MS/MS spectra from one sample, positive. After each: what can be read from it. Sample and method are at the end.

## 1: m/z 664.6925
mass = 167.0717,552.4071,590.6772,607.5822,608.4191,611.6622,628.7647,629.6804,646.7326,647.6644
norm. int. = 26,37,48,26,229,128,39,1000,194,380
label = -,-,-,-,-,-,-,-,-,C44H87O2+
-> Tentative composition C44H90NO2+. Retention 69.0 min.

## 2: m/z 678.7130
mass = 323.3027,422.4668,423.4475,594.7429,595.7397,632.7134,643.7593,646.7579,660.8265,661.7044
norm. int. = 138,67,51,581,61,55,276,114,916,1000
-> Likely inorganic or metal-containing ion. Retention 69.1 min.

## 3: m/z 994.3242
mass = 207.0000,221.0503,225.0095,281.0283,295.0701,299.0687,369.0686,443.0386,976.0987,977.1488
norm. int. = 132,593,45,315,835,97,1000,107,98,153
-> Likely siloxane background ion. A better scan would help confirm this. Retention 69.1 min.

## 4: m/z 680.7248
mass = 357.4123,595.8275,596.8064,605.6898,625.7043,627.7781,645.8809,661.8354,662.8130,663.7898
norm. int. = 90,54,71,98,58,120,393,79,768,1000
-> Likely inorganic or metal-containing ion. A better scan would help confirm this. Retention 69.2 min.

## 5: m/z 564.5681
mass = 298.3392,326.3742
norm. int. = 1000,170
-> Tentative composition C37H74NO2+. Some main peaks are unassigned, so the spectrum may be mixed. Retention 69.4 min.

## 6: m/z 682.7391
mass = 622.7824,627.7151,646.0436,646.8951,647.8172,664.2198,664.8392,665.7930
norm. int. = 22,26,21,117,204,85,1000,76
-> Likely inorganic or metal-containing ion. Retention 69.5 min.

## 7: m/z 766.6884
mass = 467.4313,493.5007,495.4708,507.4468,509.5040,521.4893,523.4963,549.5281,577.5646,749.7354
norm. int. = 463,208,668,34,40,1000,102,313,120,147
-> Composition C47H92NO6+; not identified further. A better scan would help confirm this. Retention 69.6 min.

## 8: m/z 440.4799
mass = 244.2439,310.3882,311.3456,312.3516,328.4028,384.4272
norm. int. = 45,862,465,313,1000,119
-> Composition C29H62NO+; not identified further. A better scan would help confirm this. Some main peaks are unassigned, so the spectrum may be mixed. Retention 69.6 min.

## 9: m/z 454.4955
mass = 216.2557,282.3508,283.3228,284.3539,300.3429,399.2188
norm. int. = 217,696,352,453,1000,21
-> Composition C30H64NO+; not identified further. A better scan would help confirm this. Some main peaks are unassigned, so the spectrum may be mixed. Retention 69.8 min.

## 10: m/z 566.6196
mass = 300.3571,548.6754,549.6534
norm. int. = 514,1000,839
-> Composition C38H80NO+; not identified further. A better scan would help confirm this. Retention 69.8 min.

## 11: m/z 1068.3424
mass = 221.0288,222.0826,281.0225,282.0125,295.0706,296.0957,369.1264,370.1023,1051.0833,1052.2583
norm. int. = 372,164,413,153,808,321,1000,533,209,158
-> Likely siloxane background ion. A better scan would help confirm this. Retention 69.8 min.

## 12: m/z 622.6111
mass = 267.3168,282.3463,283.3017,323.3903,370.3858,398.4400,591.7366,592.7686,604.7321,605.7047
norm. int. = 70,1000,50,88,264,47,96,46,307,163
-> Tentative composition C40H80NO3+. Retention 69.9 min.

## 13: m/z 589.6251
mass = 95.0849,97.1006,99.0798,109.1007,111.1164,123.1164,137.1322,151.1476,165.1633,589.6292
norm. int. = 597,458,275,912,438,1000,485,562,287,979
label = C7H11+,C7H13+,C6H11O+,C8H13+,C8H15+,C9H15+,C10H17+,C11H19+,C12H21+,C41H81O+ (precursor)
-> Tentative composition C41H81O+. Retention 70.0 min.

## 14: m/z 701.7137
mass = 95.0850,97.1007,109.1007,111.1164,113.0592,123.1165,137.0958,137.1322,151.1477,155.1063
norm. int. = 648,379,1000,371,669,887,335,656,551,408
label = C7H11+,C7H13+,C8H13+,C8H15+,C6H9O2+,C9H15+,C9H13O+,C10H17+,C11H19+,C9H15O2+
-> Tentative composition C48H93O2+. A better scan would help confirm this. Retention 70.0 min.

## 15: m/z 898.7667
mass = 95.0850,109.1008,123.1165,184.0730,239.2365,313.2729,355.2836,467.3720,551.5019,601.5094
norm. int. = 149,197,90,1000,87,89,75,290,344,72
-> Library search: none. Formula: undetermined. Low-mass fragments fit 123.1165 C9H15+, 109.1008 C8H13+, 95.0850 C7H11+. Retention 70.0 min.

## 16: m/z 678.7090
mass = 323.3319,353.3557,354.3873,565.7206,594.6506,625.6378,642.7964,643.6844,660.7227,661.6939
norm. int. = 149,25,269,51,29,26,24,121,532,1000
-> Likely inorganic or metal-containing ion. Retention 70.1 min.

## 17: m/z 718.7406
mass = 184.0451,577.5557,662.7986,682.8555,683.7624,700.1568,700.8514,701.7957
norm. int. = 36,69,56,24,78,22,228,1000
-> Tentative composition C48H96NO2+. A better scan would help confirm this. Some main peaks are unassigned, so the spectrum may be mixed. Retention 70.1 min.

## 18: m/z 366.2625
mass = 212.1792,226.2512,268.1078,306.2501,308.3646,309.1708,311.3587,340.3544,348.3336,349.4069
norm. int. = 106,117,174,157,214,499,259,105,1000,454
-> Tentative composition C21H36NO4+. A better scan would help confirm this. Retention 70.1 min.

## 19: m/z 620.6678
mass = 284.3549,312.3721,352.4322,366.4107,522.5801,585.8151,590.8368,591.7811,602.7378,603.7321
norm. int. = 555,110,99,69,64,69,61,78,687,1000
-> Likely inorganic or metal-containing ion. Retention 70.2 min.

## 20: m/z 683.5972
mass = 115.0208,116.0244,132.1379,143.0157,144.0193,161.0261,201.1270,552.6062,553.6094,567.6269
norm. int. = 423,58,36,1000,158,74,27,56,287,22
label = C5H7OS+,-,-,C6H7O2S+,-,C6H9O3S+,-,-,-,-
-> Likely formula C42H82O4S ([M+H]+, ion C42H83O4S+). Retention 70.3 min.
Possible structures for C42H82O4S [M+H]+ (probability): octadecyl 3-(3-octadecoxy-3-oxopropyl)sulfanylpropanoate, CCCCCCCCCCCCCCCCCCOC(=O)CCSCCC(=O)OCCCCCCCCCCCCCCCCCC 0.45 | CC(C)CCCCCCCCCCCCCCCOC(=O)CCSCCC(=O)OCCCCCCCCCCCCCCCC(C)C 0.04 | none of these 0.51

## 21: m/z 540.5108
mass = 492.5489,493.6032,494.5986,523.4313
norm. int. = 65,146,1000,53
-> Likely inorganic or metal-containing ion. Retention 70.4 min.

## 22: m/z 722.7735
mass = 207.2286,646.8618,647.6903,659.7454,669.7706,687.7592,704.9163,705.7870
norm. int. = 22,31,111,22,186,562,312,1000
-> Tentative composition C48H100NO2+. Some main peaks are unassigned, so the spectrum may be mixed. Retention 70.6 min.

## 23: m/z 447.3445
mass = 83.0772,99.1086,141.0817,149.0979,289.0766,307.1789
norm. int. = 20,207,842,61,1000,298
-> Tentative composition C28H47O4+. A better scan would help confirm this. Some main peaks are unassigned, so the spectrum may be mixed. Retention 70.6 min.

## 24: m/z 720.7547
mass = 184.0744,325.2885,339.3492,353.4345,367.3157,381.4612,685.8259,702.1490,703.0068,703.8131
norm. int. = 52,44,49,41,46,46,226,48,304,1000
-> Tentative composition C48H98NO2+. A better scan would help confirm this. Some main peaks are unassigned, so the spectrum may be mixed. Retention 70.7 min.

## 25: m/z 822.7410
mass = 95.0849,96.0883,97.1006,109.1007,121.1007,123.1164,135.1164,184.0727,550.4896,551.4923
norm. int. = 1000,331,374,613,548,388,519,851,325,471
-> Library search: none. Formula: undetermined. Low-mass fragments fit 135.1164 C10H15+, 123.1164 C9H15+, 121.1007 C9H13+, 109.1007 C8H13+, 97.1006 C7H13+, 95.0849 C7H11+. Retention 70.7 min.

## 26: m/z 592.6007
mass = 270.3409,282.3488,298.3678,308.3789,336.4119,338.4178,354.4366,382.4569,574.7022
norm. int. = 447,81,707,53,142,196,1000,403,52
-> Tentative composition C39H78NO2+. A better scan would help confirm this. Some main peaks are unassigned, so the spectrum may be mixed. Retention 70.7 min.

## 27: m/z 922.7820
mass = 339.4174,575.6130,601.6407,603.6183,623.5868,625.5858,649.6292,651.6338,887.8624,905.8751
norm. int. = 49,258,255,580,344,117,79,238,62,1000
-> Tentative composition C59H104NO6+. Retention 70.7 min.

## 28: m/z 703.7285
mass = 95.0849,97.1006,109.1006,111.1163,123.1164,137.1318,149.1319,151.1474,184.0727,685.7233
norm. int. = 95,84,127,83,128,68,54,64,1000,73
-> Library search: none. Formula: undetermined. Low-mass fragments fit 151.1474 C11H19+, 149.1319 C11H17+, 137.1318 C10H17+, 123.1164 C9H15+, 111.1163 C8H15+, 109.1006 C8H13+, 97.1006 C7H13+, 95.0849 C7H11+. Retention 70.8 min.

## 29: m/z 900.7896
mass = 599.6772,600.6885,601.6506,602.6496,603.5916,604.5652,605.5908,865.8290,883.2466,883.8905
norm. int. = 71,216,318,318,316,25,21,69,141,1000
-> Tentative composition C57H104NO6+. The selected precursor is its M+2 isotope peak. Retention 70.9 min.

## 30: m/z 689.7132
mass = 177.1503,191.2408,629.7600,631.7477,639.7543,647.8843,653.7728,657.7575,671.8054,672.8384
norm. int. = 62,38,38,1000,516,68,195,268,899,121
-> Likely inorganic or metal-containing ion. Retention 70.9 min.

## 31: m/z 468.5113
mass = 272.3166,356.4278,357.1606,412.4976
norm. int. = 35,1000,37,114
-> Composition C31H66NO+; not identified further. A better scan would help confirm this. Retention 71.0 min.

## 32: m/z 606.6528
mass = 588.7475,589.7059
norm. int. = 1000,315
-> Likely inorganic or metal-containing ion. A better scan would help confirm this. Retention 71.0 min.

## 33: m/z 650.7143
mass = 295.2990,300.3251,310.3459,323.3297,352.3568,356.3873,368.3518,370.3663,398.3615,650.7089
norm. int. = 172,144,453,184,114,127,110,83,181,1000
label = C20H39O+,C19H42NO+,C21H44N+,C22H43O+,-,C23H50NO+,-,-,-,C44H92NO+ (precursor)
-> Tentative composition C44H92NO+. A better scan would help confirm this. Retention 71.0 min.

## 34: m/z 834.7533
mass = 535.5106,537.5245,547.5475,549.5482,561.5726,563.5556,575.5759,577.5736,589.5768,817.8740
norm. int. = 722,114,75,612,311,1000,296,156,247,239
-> Composition C52H100NO6+; not identified further. A better scan would help confirm this. Retention 71.0 min.

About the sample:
Organism or sample type: Homo sapiens
Mass spectrometer: LTQ Orbitrap Velos
Study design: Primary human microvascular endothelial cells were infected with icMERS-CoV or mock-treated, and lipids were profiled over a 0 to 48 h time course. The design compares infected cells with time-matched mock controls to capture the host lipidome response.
Treatment: icMERS-CoV infection
Time: 0 h
Method: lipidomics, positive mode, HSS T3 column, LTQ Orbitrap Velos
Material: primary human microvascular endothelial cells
Extract: MPLEx chloroform phase (lipids)
Study: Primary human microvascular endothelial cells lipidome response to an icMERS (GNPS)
